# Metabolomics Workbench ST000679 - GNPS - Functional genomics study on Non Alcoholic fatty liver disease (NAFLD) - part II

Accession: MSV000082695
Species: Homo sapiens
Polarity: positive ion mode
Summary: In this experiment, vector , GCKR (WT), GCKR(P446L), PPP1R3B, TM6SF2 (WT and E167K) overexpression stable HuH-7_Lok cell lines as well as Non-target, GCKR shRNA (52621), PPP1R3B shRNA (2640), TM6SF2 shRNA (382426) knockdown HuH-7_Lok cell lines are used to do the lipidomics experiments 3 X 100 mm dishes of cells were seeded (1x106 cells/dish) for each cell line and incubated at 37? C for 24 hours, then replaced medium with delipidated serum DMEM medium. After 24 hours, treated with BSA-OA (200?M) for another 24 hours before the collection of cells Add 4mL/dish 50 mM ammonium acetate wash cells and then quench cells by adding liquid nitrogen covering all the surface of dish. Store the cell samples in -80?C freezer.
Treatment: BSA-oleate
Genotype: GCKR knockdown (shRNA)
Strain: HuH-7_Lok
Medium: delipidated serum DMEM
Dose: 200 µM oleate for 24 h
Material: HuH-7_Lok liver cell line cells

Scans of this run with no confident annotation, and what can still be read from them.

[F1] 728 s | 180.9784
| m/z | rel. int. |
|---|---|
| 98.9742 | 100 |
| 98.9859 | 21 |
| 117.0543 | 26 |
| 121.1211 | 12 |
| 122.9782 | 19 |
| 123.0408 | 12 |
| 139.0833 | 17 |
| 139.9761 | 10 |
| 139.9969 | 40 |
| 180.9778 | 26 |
Not annotated.

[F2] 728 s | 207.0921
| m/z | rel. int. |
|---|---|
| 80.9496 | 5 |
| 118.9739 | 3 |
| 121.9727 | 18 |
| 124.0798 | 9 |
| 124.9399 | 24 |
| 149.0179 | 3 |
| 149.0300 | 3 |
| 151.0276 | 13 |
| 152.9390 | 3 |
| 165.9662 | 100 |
Likely calcium adduct ion: CaC8H18NONa+. (p = 0.67)

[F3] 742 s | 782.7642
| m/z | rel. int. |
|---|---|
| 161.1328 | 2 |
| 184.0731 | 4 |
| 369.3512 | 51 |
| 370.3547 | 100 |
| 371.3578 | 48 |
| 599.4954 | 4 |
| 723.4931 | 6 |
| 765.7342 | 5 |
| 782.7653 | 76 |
Ion formula probably C53H98NO2+. The selected precursor is its M+2 isotope peak.

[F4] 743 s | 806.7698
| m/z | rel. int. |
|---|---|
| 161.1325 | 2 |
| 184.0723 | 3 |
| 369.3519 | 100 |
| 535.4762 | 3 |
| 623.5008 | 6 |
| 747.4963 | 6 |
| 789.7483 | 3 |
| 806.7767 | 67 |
Tentatively the lipid CE 28:2 (C55H96O2, [M+NH4]+). (p = 0.53).
Peaks: 369.3519 = C27H45+; 806.7767 = C55H100NO2+ (precursor)
